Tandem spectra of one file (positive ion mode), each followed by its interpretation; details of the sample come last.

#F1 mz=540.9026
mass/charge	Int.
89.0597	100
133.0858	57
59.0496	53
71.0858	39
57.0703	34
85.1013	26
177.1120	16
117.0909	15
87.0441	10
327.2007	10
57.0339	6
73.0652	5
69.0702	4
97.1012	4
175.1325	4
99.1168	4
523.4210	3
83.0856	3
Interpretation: Small ions: 133.0858 C6H13O3+, 89.0597 C4H9O2+, 59.0496 C3H7O+. Formula: undetermined. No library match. It comes off at 453 s.

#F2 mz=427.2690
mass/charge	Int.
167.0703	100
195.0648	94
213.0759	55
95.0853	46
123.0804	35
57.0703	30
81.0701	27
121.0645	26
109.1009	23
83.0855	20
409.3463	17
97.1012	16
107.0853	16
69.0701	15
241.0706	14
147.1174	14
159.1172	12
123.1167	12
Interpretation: Ion formula probably C23H39O7+. This ion alone may not settle the call. Estimated probability 0.74. It comes off at 457 s.

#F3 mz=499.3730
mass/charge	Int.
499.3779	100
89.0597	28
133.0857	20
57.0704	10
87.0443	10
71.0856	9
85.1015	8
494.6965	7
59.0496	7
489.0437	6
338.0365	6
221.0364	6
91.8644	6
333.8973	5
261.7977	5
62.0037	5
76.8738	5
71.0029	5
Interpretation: Small ions: 133.0857 C6H13O3+, 89.0597 C4H9O2+, 87.0443 C4H7O2+. Formula: undetermined. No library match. It comes off at 459 s.

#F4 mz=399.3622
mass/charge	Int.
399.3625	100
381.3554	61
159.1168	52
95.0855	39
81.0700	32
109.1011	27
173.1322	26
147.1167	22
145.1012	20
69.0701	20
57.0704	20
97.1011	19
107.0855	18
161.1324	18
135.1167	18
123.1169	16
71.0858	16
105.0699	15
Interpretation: Peaks explained: 159.1168 C12H15+, 95.0855 C7H11+. Composition C28H47O+; not identified further. Estimated probability 1.00. It comes off at 497 s.

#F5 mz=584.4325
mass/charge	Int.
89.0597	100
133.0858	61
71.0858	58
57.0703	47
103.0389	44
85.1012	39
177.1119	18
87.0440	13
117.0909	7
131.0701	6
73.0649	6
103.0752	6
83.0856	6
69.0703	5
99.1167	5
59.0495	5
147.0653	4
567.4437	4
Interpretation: Small ions: 133.0858 C6H13O3+, 89.0597 C4H9O2+, 71.0858 C5H11+. Formula: undetermined. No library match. It comes off at 434 s.

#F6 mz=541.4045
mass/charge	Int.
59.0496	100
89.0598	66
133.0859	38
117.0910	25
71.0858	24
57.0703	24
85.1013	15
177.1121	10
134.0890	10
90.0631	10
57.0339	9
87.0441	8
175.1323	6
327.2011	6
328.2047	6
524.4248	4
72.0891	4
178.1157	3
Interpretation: Small ions: 133.0859 C6H13O3+, 89.0598 C4H9O2+, 59.0496 C3H7O+. Formula: undetermined. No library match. It comes off at 451 s.

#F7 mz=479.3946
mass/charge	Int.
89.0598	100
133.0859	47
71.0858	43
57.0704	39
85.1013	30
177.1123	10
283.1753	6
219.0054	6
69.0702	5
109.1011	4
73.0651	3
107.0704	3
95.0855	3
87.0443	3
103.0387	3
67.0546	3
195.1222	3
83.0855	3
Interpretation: Peaks explained: 283.1753 C12H27O7+, 109.1011 C8H13+, 85.1013 C6H13+, 71.0858 C5H11+, 69.0702 C5H9+, 57.0704 C4H9+. Tentatively 3,6,9,12,15,18-Hexaoxadotriacontan-1-ol, CCCCCCCCCCCCCCOCCOCCOCCOCCOCCOCCO or a related isomer (C26H54O7, [M+H]+). Likely class: Organooxygen compounds. Estimated probability 0.66. It comes off at 450 s.
Chance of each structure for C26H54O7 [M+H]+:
- 3,6,9,12,15,18-Hexaoxadotriacontan-1-ol, CCCCCCCCCCCCCCOCCOCCOCCOCCOCCOCCO, p=0.66
- none of these, p=0.34

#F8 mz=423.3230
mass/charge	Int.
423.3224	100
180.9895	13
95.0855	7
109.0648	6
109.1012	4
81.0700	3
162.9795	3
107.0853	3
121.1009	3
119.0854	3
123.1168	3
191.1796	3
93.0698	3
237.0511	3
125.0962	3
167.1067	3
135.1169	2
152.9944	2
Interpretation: Main product ions: 121.1009 C9H13+, 109.1012 C8H13+, 109.0648 C7H9O+, 107.0853 C8H11+, 95.0855 C7H11+, 81.0700 C6H9+. Ion formula probably C27H44NaO2+. Estimated probability 0.76. It comes off at 528 s.
Chance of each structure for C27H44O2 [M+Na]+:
- alfacalcidol, C=C1C(=CC=C2CCCC3(C)C2CCC3C(C)CCCC(C)C)CC(O)CC1O, p=0.16
- Calcidiol, C=C1CCC(O)CC1=CC=C1CCCC2(C)C1CCC2C(C)CCCC(C)(C)O, p=0.16
- 7-Oxocholesterol, CC(C)CCCC(C)C1CCC2C3C(=O)C=C4CC(O)CCC4(C)C3CCC12C, p=0.04
- C=C1CCC(O)CC1=CC=C1CCCC2(C)C1CCC2C(C)CCC(O)C(C)C, p=0.04
- 22-Hydroxyvitamin D3, C=C1CCC(O)CC1=CC=C1CCCC2(C)C1CCC2C(C)C(O)CCC(C)C, p=0.03
- none of these, p=0.57

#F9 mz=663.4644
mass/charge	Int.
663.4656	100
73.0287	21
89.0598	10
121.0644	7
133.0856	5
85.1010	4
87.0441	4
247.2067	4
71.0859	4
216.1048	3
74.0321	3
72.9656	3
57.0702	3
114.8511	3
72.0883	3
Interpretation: Ion formula probably C33H68NaO11+. This ion alone may not settle the call. Estimated probability 0.74. It comes off at 442 s.

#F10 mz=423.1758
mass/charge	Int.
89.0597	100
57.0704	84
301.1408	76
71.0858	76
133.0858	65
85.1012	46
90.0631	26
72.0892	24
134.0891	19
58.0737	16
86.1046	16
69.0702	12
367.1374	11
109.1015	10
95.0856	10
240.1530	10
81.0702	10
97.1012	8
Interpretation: Small ions: 133.0858 C6H13O3+, 89.0597 C4H9O2+, 71.0858 C5H11+. Formula: undetermined. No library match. It comes off at 421 s.

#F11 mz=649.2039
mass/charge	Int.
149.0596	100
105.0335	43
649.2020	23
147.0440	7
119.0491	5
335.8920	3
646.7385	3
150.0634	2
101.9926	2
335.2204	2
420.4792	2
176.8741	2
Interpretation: Formula candidates: C36H34NaO10+ 0.64. Top candidate: [M+Na]+ of C36H34O10. If C36H34NaO10+: fragment formulas: 149.0596 C9H9O2+, 147.0440 C9H7O2+, 119.0491 C8H7O+, 105.0335 C7H5O+. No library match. It comes off at 447 s.

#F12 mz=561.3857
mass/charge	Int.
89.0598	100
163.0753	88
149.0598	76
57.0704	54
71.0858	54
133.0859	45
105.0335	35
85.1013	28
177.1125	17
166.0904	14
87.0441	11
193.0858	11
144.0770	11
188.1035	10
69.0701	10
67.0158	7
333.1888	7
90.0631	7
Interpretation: Small ions: 133.0859 C6H13O3+, 89.0598 C4H9O2+, 71.0858 C5H11+. Formula: undetermined. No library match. It comes off at 412 s.

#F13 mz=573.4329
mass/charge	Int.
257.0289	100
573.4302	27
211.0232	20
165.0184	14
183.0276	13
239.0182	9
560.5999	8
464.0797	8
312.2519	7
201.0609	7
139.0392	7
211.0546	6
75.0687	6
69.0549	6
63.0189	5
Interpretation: Composition C30H62NaO8+; not identified further. This ion alone may not settle the call. It comes off at 519 s.

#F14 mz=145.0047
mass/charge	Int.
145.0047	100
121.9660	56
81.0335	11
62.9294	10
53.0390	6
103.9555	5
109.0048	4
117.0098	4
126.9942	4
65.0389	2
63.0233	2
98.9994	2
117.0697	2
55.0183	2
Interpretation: Reads as inorganic or metal-containing ion. Estimated probability 0.80. It comes off at 484 s.

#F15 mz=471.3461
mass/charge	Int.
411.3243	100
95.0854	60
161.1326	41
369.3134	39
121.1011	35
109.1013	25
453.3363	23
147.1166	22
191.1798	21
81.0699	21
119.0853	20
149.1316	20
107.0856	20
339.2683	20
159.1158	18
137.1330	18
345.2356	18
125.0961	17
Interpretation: Precursor loses H2O to 453.3363, C2H4O2 to 411.3243. Ion formula probably C30H47O4+. This scan alone may not settle the call. Estimated probability 0.83. It comes off at 473 s.

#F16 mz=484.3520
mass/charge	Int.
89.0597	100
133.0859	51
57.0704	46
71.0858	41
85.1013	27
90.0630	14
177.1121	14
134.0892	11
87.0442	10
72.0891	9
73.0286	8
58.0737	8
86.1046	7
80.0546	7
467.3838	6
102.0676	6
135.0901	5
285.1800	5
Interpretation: Small ions: 133.0859 C6H13O3+, 89.0597 C4H9O2+, 71.0858 C5H11+. Formula: undetermined. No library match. It comes off at 423 s.

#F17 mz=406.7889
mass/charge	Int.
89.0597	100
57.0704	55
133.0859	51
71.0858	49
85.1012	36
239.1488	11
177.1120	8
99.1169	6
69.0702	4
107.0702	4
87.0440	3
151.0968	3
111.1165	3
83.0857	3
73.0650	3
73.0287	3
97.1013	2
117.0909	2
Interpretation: Small ions: 133.0859 C6H13O3+, 89.0597 C4H9O2+, 71.0858 C5H11+. Formula: undetermined. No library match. It comes off at 414 s.

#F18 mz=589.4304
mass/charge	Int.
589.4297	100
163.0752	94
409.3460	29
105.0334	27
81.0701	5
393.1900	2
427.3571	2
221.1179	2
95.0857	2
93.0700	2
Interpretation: Formula candidates: C32H61O9+ 0.78. Top candidate: [M+H]+ of C32H60O9. If C32H61O9+: main product ions: 409.3460 C29H45O+, 163.0752 C10H11O2+, 105.0334 C7H5O+, 81.0701 C6H9+. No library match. It comes off at 443 s.

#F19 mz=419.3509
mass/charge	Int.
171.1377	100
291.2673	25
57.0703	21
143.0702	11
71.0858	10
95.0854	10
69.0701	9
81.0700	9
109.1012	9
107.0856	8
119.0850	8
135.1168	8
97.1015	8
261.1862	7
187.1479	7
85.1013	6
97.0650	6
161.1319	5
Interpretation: Fragment formulas: 291.2673 C20H35O+, 171.1377 C10H19O2+, 57.0703 C4H9+. Likely formula C27H46O3 ([M+H]+, ion C27H47O3+). Estimated probability 0.77. It comes off at 482 s.

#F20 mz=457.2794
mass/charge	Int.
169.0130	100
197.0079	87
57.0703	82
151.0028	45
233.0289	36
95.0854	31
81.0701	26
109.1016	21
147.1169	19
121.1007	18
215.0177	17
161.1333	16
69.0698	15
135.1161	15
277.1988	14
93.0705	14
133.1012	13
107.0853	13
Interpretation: Main product ions: 233.0289 C8H9O8+, 197.0079 C8H5O6+, 169.0130 C7H5O5+, 57.0703 C4H9+. Likely formula C24H40O8 ([M+H]+, ion C24H41O8+). Estimated probability 0.86. It comes off at 487 s.

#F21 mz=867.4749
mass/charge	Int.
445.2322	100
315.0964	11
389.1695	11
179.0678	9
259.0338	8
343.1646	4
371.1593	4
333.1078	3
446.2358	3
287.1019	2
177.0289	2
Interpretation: Assigned ions: 445.2322 C20H39NaO7P+, 389.1695 C16H31NaO7P+, 315.0964 C12H21NaO6P+, 179.0678 C8H12NaO3+. Ion formula probably C40H78NaO14P2+. Estimated probability 0.73. It comes off at 439 s.

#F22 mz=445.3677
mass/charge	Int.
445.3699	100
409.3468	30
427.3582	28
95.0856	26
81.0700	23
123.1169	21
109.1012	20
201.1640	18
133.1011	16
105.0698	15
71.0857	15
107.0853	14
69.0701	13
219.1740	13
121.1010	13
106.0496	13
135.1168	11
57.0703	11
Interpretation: Precursor loses H2O to 427.3582, 2 H2O to 409.3468. Assigned ions: 409.3468 C29H45O+, 95.0856 C7H11+, 81.0700 C6H9+. Likely formula C29H48O3 ([M+H]+, ion C29H49O3+). Estimated probability 0.90. It comes off at 472 s.

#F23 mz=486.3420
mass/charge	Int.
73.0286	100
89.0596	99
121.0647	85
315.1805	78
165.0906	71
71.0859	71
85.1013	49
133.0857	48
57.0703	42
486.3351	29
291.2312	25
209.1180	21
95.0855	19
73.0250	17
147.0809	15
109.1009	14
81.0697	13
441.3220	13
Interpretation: Fragment formulas: 315.1805 C16H27O6+, 121.0647 C8H9O+, 73.0286 C3H5O2+. Likely formula C26H44O7 ([M+NH4]+, ion C26H48NO7+). Estimated probability 0.78. It comes off at 454 s.

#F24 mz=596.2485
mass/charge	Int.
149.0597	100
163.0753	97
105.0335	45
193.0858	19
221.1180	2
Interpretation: Assigned ions: 193.0858 C11H13O3+, 163.0753 C10H11O2+, 149.0597 C9H9O2+, 105.0335 C7H5O+. Likely formula C32H34O10 ([M+NH4]+, ion C32H38NO10+). Estimated probability 0.90. It comes off at 421 s.

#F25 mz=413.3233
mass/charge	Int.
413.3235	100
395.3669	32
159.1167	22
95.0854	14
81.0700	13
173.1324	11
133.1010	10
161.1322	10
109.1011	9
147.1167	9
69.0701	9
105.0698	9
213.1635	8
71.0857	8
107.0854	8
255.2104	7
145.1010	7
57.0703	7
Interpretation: Likely formula C22H46O5 ([M+Na]+, ion C22H46NaO5+). This ion alone may not settle the call. Estimated probability 0.90. It comes off at 441 s.

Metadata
MS platform: Q Exactive
Sample: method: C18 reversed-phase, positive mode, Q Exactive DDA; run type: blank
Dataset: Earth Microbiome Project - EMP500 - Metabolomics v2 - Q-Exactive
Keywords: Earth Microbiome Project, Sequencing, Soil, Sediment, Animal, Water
